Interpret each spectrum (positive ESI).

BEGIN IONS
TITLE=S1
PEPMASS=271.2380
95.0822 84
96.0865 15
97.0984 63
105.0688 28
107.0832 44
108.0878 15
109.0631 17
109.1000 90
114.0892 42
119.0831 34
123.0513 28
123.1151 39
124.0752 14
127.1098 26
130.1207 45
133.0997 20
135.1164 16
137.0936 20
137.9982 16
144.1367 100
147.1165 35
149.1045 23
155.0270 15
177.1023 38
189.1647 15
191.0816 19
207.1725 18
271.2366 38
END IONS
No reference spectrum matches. No confident formula. By mass alone: 135.1164 C10H15+, 97.0984 C7H13+. RT = 7.2 min

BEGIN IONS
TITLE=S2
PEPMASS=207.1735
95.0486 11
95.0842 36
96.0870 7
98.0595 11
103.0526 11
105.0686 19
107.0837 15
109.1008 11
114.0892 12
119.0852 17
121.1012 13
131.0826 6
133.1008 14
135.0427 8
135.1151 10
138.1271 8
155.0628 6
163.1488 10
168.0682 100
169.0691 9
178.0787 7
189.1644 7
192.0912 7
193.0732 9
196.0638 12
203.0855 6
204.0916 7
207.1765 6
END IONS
Best ion formula, uncertain: C14H23O+. Confidence 0.84. RT = 7.3 min.
Peaks: 95.0486 C6H7O+; 95.0842 C7H11+; 103.0526 C8H7+; 105.0686 C8H9+; 107.0837 C8H11+; 109.1008 C8H13+ (C6H10O lost); 119.0852 C9H11+ (C5H12O lost); 121.1012 C9H13+ (C5H10O lost); 133.1008 C10H13+ (C4H10O lost); 135.1151 C10H15+ (C4H8O lost)
Chance of each structure for C14H22O [M+H]+: CC(=O)C(C)=CC1C(C)=CCCC1(C)C (0.30); 1-(2,6,6-Trimethyl-1-cyclohexen-1-yl)-1-penten-3-one, CCC(=O)C=CC1=C(C)CCCC1(C)C (0.15); delta-Methylionone, CC(=O)C(C)=CC1=C(C)CCCC1(C)C (0.04); not listed (0.51)

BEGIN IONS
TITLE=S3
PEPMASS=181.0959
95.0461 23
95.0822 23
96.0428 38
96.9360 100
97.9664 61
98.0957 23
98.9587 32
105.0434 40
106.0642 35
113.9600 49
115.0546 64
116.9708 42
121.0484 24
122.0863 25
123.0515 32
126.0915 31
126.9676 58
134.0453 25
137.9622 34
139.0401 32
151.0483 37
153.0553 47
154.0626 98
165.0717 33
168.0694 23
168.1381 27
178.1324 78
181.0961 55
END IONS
Best ion formula, uncertain: C9H13N2O2+. This spectrum alone may not be enough to confirm it. RT = 7.6 min

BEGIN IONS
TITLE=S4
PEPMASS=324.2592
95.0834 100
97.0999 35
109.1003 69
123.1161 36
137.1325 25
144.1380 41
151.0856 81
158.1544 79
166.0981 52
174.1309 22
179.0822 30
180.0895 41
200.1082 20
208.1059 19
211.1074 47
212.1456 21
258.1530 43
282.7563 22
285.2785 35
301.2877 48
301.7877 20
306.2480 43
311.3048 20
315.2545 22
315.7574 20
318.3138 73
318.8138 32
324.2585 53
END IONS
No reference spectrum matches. No confident formula. Neutral losses: H2O to 306.2480. By mass alone: 123.1161 C9H15+, 97.0999 C7H13+. RT = 7.6 min

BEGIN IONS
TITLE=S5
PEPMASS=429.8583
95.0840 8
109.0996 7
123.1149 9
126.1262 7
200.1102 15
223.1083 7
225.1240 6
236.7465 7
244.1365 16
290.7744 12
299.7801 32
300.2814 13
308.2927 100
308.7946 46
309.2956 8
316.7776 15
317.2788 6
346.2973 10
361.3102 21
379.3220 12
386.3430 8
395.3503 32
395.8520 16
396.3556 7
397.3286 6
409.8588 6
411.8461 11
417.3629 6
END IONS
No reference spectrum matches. No confident formula. Neutral losses: H2O to 411.8461. By mass alone: 126.1262 C8H16N+. RT = 7.8 min

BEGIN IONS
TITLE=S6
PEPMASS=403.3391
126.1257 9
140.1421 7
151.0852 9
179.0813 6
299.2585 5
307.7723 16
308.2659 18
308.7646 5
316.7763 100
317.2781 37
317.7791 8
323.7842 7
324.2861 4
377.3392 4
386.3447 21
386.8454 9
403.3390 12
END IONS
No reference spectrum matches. No confident formula. By mass alone: 140.1421 C9H18N+, 126.1257 C8H16N+. RT = 8.0 min

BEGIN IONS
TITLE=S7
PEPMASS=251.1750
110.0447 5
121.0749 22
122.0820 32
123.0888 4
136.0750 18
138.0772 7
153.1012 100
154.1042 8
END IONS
C14H23N2O2+; most likely C14H22N2O2 as [M+H]+. No structure assigned. Confidence 0.87. RT = 8.2 min.
Peaks: 121.0749 C7H9N2+; 123.0888 C7H11N2+; 136.0750 C8H10NO+; 153.1012 C8H13N2O+ (C6H10O lost)

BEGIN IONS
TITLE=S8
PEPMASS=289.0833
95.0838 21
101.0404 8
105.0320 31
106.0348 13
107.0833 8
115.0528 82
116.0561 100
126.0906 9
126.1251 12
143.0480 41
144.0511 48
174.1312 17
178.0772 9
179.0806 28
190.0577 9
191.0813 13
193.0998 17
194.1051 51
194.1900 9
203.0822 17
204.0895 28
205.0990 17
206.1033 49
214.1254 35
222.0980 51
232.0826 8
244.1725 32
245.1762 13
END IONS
Best ion formula, uncertain: C17H14NaO3+. Another ion of the same compound would help confirm this. Some main peaks are unassigned, so the spectrum may be mixed. RT = 8.4 min

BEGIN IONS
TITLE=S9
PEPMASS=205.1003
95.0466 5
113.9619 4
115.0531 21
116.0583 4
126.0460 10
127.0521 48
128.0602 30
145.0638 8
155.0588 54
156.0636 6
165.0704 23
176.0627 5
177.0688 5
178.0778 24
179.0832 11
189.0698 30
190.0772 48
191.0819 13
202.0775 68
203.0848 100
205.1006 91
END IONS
Best ion formula, uncertain: C16H13+. RT = 8.5 min

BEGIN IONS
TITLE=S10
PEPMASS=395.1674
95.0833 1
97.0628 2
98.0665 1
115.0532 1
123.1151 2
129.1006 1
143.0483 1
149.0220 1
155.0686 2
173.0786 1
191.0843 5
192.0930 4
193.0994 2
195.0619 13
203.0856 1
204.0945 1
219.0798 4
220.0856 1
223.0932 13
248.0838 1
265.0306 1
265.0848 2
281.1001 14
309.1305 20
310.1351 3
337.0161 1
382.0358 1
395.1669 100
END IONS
C18H28NaO8+; most likely C18H28O8 as [M+Na]+. No structure assigned. Confidence 0.79. RT = 8.7 min.
Peaks: 115.0532 C9H7+; 143.0483 C10H7O+; 149.0220 C8H5O3+; 155.0686 C8H11O3+; 191.0843 C15H11+; 193.0994 C15H13+; 219.0798 C7H16NaO6+; 265.0306 C10H10NaO7+; 265.0848 C8H18NaO8+; 395.1669 precursor
Chance of each structure for C18H28O8 [M+Na]+: CC1CCCC(=O)OC(C)CC(=O)OC(C)CC(=O)OC(C)CC(=O)O1 (in silico) (0.15); not listed (0.85)

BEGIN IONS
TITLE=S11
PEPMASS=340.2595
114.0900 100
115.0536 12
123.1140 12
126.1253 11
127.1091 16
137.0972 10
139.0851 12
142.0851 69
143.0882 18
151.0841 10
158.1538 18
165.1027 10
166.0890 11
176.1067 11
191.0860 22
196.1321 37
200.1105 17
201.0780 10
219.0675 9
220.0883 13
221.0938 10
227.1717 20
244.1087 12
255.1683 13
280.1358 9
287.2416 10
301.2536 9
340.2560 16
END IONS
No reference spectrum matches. Tentative formulas, best first: C18H34N3O3+ (score 0.14, explains 73%). By mass alone: 126.1253 C8H16N+, 115.0536 C9H7+. RT = 9.0 min

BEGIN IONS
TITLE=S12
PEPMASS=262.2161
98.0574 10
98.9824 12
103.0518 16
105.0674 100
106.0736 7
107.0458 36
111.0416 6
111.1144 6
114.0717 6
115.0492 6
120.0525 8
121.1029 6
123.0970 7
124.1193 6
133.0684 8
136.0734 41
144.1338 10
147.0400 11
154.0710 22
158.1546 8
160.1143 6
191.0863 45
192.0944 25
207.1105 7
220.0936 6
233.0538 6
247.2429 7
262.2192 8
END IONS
Best ion formula, uncertain: C17H28NO+. Confidence 0.84. RT = 9.9 min.
Peaks: 98.0574 C5H8NO+; 103.0518 C8H7+; 105.0674 C8H9+; 111.1144 C8H15+; 136.0734 C8H10NO+
Chance of each structure for C17H27NO [M+H]+: Amixetrine, CC(C)CCOC(CN1CCCC1)c1ccccc1 (0.10); not listed (0.90)

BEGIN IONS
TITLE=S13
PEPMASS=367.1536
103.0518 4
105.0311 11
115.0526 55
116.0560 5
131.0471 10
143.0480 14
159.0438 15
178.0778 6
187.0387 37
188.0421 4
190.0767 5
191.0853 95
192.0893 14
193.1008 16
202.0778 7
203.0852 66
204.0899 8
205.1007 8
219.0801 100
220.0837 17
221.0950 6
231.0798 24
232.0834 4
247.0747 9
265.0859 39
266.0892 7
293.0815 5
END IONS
C22H23O5+; most likely C22H22O5 as [M+H]+. No structure assigned. Confidence 0.81. RT = 10.2 min.
Peaks: 103.0518 C8H7+; 105.0311 C7H5O+; 115.0526 C9H7+; 131.0471 C9H7O+; 143.0480 C10H7O+; 159.0438 C10H7O2+; 187.0387 C11H7O3+; 191.0853 C15H11+; 193.1008 C15H13+; 203.0852 C16H11+; 205.1007 C16H13+; 219.0801 C16H11O+; 221.0950 C16H13O+; 231.0798 C17H11O+; 247.0747 C17H11O2+; 265.0859 C17H13O3+

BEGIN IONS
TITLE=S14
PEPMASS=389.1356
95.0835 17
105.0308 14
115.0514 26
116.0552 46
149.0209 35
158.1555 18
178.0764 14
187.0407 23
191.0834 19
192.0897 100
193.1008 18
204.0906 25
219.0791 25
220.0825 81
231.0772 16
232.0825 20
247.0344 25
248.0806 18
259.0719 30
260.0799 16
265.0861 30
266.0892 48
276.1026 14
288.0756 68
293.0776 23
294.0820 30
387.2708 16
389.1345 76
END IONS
C22H22NaO5+; most likely C22H22O5 as [M+Na]+. No structure assigned. Another ion of the same compound would help confirm this. Confidence 0.74. RT = 10.2 min.
Peaks: 193.1008 C15H13+; 219.0791 C16H11O+; 265.0861 C17H13O3+; 389.1345 precursor

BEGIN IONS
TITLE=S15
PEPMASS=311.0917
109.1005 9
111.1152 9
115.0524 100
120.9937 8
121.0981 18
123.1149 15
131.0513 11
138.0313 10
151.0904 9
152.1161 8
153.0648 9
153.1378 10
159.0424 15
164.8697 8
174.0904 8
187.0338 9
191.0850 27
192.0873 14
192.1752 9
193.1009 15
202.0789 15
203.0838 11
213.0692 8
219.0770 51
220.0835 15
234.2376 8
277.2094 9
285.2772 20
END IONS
Best ion formula, uncertain: C18H15O5+. Confidence 0.77. RT = 10.2 min.
Peaks: 115.0524 C9H7+; 159.0424 C10H7O2+; 191.0850 C15H11+; 193.1009 C15H13+; 203.0838 C16H11+; 213.0692 C17H9+ (CH6O5 lost); 219.0770 C16H11O+ (C2H4O4 lost)

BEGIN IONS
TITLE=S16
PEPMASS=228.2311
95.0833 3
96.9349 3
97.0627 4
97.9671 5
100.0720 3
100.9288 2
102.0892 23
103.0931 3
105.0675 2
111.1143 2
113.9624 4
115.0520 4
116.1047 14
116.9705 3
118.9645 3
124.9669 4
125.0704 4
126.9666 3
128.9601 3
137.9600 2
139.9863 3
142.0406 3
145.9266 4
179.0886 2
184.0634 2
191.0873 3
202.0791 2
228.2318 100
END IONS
Best ion formula, uncertain: C14H30NO+. RT = 10.9 min

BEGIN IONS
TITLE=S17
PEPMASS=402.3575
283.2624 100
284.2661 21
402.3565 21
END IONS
Likely 2-hexadecanoyloxyethyl-bis(2-hydroxyethyl)-methylazanium, CCCCCCCCCCCCCCCC(=O)OCC[N+](C)(CCO)CCO or a close isomer (C23H48NO4, [M]+). Confidence 0.70. RT = 11.3 min.
Peaks: 283.2624 C18H35O2+; 402.3565 precursor
Chance of each structure: 2-hexadecanoyloxyethyl-bis(2-hydroxyethyl)-methylazanium, CCCCCCCCCCCCCCCC(=O)OCC[N+](C)(CCO)CCO as [M]+ (0.70); 2-[2-[2-(methylamino)ethoxy]ethoxy]ethyl hexadecanoate, CCCCCCCCCCCCCCCC(=O)OCCOCCOCCNC as [M+H]+ (0.05); not listed (0.25)

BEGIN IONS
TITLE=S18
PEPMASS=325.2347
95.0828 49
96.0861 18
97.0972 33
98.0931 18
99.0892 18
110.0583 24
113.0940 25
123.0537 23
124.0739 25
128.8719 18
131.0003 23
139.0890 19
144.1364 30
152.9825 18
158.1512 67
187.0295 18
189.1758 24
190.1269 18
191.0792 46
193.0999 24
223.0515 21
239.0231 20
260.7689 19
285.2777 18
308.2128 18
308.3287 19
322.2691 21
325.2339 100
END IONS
Best ion formula, uncertain: C17H34NaO4+. Another ion of the same compound would help confirm this. Some main peaks are unassigned, so the spectrum may be mixed. RT = 11.4 min

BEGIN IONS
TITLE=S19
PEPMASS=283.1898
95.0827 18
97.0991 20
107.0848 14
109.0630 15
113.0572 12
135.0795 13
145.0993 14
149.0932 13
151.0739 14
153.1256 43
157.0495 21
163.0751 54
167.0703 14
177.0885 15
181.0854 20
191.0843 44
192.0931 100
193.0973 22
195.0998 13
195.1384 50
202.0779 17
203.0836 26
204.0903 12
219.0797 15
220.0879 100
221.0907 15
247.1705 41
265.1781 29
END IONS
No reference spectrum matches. No confident formula. Neutral losses: H2O to 265.1781. By mass alone: 97.0991 C7H13+. RT = 11.4 min

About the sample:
Organism or sample type: Xenorhabdus
Instrument: impact
Preparation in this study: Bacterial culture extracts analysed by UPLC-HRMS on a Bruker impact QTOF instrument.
Study: Xenorhabdus Photorhabdus GoetheUni
Tags: Xenorhabdus, Photorhabus
Accession: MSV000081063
